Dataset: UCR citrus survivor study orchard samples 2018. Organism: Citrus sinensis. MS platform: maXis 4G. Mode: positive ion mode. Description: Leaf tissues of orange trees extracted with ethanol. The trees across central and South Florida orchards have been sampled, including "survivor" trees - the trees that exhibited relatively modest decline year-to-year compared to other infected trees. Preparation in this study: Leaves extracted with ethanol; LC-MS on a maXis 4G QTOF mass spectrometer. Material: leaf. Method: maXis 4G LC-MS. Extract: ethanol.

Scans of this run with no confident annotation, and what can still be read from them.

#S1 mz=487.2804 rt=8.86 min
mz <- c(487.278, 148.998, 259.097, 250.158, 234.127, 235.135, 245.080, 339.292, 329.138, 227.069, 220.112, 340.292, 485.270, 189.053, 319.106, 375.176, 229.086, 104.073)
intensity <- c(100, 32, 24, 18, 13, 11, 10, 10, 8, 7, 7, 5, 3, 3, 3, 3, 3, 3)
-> The ion is C23H45NaO7P+. This scan alone may not settle the call.

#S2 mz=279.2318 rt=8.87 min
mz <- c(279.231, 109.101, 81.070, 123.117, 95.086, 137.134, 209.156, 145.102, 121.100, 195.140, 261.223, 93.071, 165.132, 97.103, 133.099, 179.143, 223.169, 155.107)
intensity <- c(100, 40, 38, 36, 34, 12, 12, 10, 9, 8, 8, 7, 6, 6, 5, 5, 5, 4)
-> Probably FA 18:3, C18H30O2, as [M+H]+.
Fragment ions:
  81.070 C6H9+
  95.086 C7H11+
  109.101 C8H13+
  121.100 C9H13+
  123.117 C9H15+
  155.107 C9H15O2+
  179.143 C12H19O+
  223.169 C14H23O2+ loss of C4H8
  279.231 precursor

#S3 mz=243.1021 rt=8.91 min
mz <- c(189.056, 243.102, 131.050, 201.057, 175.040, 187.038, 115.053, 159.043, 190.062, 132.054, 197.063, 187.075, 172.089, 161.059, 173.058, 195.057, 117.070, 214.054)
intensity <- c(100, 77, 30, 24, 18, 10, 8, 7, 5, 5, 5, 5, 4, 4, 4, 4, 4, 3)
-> The ion is C15H15O3+. This scan alone may not settle the call.
Chance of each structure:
  Auraptenol, C=C(C)C(O)Cc1c(OC)ccc2ccc(=O)oc12 as [M+H-H2O]+: 0.13
  Meranzin, COc1ccc2ccc(=O)oc2c1CC(O)C(C)(C)O as [M+H-2H2O]+: 0.06
  Micromarin F, COc1ccc2ccc(=O)oc2c1CC=C(C)CO as [M+H-H2O]+: 0.05
  none of these: 0.76
Fragment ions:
  131.050 C9H7O+
  159.043 C10H7O2+ loss of C5H8O
  161.059 C10H9O2+ loss of C5H6O
  187.075 C12H11O2+ loss of C3H4O
  189.056 C11H9O3+ loss of C4H6
  243.102 precursor

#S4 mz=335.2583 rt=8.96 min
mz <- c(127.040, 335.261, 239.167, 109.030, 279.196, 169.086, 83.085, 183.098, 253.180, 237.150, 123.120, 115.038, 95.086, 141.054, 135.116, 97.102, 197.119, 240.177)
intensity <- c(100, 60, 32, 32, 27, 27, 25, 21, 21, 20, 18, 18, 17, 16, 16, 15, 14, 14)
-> Mass differences fit C4H8 to 279.196. Fragments with one fitting formula: 135.116 C10H15+, 115.038 C5H7O3+, 95.086 C7H11+, 83.085 C6H11+.

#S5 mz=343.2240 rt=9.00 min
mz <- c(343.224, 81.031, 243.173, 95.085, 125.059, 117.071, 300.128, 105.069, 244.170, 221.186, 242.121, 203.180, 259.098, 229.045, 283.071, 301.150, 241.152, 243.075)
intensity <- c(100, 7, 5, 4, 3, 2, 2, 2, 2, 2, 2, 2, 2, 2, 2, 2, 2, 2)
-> Ion formula probably C20H32NaO3+.

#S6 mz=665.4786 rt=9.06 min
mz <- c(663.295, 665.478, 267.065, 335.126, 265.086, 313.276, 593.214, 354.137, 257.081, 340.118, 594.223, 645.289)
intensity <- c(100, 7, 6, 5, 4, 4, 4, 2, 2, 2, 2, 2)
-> Ion formula probably C42H65O6+. Another ion of the same compound would help confirm this. Some main peaks are unassigned, so the spectrum may be mixed.

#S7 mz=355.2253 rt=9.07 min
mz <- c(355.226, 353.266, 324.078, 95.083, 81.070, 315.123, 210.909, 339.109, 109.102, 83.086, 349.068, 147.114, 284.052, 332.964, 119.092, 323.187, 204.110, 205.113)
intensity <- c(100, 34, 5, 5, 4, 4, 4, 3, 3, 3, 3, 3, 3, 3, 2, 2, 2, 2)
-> The ion is C21H32NaO3+. Another ion of the same compound would help confirm this.

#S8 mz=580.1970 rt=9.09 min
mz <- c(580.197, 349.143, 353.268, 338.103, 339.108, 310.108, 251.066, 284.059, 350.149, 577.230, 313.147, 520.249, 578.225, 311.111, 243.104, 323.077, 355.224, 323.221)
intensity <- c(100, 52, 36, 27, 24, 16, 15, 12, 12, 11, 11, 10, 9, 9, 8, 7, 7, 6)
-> Ion C34H30NO8+, likely [M+H]+ of C34H29NO8; structure open. This scan alone may not settle the call.
Fragment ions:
  243.104 C18H13N+•
  310.108 C18H16NO4+
  311.111 C15H19O7+
  313.147 C22H19NO+•
  323.077 C15H15O8+
  338.103 C19H16NO5+
  339.108 C16H19O8+
  349.143 C22H21O4+
  580.197 precursor

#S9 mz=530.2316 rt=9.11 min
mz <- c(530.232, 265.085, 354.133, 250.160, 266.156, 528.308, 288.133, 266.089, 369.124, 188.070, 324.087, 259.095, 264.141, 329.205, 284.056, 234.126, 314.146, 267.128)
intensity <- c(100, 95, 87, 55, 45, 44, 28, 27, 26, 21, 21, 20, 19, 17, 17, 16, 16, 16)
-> Ion formula probably C27H36N3O6S+.
Fragment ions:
  188.070 C11H10NO2+
  234.126 C9H20N3O2S+
  264.141 C15H22NOS+
  266.156 C15H24NOS+
  267.128 C14H21NO2S+•
  284.056 C15H10NO5+
  288.133 C15H18N3O3+
  314.146 C14H22N2O6+•
  324.087 C18H14NO5+
  329.205 C20H29N2S+
  354.133 C20H20NO5+
  369.124 C17H23NO6S+•
  530.232 precursor

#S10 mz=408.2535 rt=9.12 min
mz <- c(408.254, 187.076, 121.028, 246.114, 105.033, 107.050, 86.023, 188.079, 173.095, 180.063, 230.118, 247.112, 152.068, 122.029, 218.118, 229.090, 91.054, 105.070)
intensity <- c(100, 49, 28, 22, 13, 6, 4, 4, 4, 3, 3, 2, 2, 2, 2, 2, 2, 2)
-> Ion formula probably C26H34NO3+. This scan alone may not settle the call.
Fragment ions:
  86.023 C3H4NO2+
  105.033 C7H5O+
  107.050 C7H7O+
  121.028 C7H5O2+
  187.076 C12H11O2+
  230.118 C14H16NO2+
  247.112 C18H15O+
  408.254 precursor

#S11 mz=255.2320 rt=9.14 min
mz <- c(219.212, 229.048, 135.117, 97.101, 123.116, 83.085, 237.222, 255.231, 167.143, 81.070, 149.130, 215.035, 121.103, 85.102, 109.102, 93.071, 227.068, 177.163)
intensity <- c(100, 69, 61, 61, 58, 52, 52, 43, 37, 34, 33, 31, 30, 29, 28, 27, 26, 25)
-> The ion is C16H31O2+. Class: Fatty Acyls.
Fragment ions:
  81.070 C6H9+
  83.085 C6H11+
  85.102 C6H13+
  93.071 C7H9+
  97.101 C7H13+
  109.102 C8H13+
  123.116 C9H15+
  135.117 C10H15+
  167.143 C11H19O+ loss of C5H12O
  177.163 C13H21+ loss of C3H10O2
  237.222 C16H29O+ loss of H2O
  255.231 precursor

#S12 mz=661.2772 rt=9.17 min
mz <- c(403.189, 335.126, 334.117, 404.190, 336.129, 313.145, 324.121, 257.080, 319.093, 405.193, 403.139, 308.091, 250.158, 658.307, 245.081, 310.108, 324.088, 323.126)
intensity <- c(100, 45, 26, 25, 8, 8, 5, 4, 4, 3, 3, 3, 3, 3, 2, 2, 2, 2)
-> Ion C39H42NaO8+, likely [M+Na]+ of C39H42O8; structure open.
Fragment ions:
  334.117 C19H19NaO4+•
  335.126 C19H20NaO4+

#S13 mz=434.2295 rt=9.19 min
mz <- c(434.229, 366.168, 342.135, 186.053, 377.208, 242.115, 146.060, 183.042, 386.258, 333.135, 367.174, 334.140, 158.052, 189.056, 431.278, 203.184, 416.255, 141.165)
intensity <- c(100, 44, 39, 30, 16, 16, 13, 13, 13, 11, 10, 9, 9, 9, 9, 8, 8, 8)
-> Ion formula probably C23H28N7O2+.
Chance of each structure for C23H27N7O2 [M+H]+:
  CC(=O)c1cc2cnc(Nc3ccc(N4CCNCC4)cn3)nc2n(C2CCCC2)c1=O: 0.29
  none of these: 0.71
Fragment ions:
  141.165 C10H21+
  146.060 C9H8NO+
  186.053 C9H6N4O+•
  242.115 C11H12N7+
  333.135 C19H17N4O2+
  334.140 C17H16N7O+
  342.135 C20H16N5O+ loss of C3H12N2O
  366.168 C18H20N7O2+ loss of C5H8
  377.208 C21H25N6O+ loss of C2H3NO
  434.229 precursor

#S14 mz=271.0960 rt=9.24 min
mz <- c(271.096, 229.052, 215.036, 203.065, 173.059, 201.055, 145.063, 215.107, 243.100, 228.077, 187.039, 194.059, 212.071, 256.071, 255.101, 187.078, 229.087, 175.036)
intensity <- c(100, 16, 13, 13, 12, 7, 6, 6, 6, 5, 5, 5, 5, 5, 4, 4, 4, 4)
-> The ion is C16H15O4+. This scan alone may not settle the call.

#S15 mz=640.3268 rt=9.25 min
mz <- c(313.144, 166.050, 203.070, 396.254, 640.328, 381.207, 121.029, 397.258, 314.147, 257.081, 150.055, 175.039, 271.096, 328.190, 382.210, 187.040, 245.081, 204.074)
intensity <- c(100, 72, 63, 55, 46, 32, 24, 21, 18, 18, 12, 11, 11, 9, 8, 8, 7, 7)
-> Formula candidates: C31H50N3O9S+ 0.10.
